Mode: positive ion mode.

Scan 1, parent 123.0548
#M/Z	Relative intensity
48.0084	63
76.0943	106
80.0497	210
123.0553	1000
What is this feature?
Ion formula probably C6H7N2O+. RT = 6.0 min Collision energy 50.
Ranked candidates for C6H6N2O [M+H]+: Nicotinamide, NC(=O)c1cccnc1 30%; other 70%
Peaks: 123.0553: precursor; 80.0497: C5H6N+ loss of HNCO

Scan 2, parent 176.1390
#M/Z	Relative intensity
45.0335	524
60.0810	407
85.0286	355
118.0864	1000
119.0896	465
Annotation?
Ion formula probably C7H18N3O2+. This scan alone may not settle the call. RT = 6.0 min Collision energy 50.
Peaks: 118.0864: C5H12NO2+ loss of C2H6N2; 85.0286: C4H5O2+ loss of C3H13N3; 60.0810: C3H10N+; 45.0335: C2H5O+

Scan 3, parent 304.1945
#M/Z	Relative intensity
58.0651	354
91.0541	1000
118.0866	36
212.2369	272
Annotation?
Ion formula probably C14H27N2O5+. The selected precursor is its M+1 isotope peak. The spectrum may be mixed. RT = 6.0 min Collision energy 50.

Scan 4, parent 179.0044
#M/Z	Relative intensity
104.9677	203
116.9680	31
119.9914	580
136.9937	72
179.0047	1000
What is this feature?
Reads as inorganic or metal-containing ion. This scan alone may not settle the call. RT = 6.0 min Collision energy 50.

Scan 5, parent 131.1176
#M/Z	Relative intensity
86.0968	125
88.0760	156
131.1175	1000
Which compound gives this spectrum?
C6H15N2O+; most likely C6H14N2O as [M+H]+. No structure assigned. This scan alone may not settle the call. RT = 6.0 min Collision energy 50.
Ranked candidates for C6H14N2O [M+H]+: isoleucinamide, CCC(C)C(N)C(N)=O 9%; 2-(ethylamino)butanamide, CCNC(CC)C(N)=O 5%; CC(C)CC(N)C(N)=O 3%; other 83%
Peaks: 131.1175: precursor; 88.0760: C4H10NO+ loss of C2H5N; 86.0968: C5H12N+ loss of CH3NO

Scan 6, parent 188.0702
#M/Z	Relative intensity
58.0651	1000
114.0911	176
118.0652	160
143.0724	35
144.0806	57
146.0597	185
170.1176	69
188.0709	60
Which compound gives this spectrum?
The ion is C11H10NO2+. The spectrum may be mixed. RT = 6.0 min Collision energy 50.

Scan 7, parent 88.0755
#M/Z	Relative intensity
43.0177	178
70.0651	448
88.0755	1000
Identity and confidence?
C4H10NO+; most likely C4H9NO as [M+H]+. No structure assigned. RT = 6.0 min Collision energy 50.
Ranked candidates for C4H9NO [M+H]+: Dimethylacetamide, CC(=O)N(C)C 24%; 3-aminobutan-2-one, CC(=O)C(C)N 7%; pyrrolidin-3-ol, OC1CCNC1 4%; 2-(1-Aziridinyl)ethanol, OCCN1CC1 3%; other 62%
Peaks: 88.0755: precursor; 70.0651: C4H8N+ loss of H2O; 43.0177: C2H3O+ loss of C2H7N

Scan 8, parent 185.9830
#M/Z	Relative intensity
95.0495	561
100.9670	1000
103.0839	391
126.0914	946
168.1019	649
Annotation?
Reads as inorganic or metal-containing ion. This scan alone may not settle the call. The spectrum may be mixed. RT = 6.0 min Collision energy 50.

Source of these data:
Instrument: Thermo Orbitrap Exploris 240
This injection: run type: pooled QC; material: Red blood cells; chromatography: HILIC; Atlantis Premier BEH Z-HILIC (100 x 2.1mm, 1.7um)
Title: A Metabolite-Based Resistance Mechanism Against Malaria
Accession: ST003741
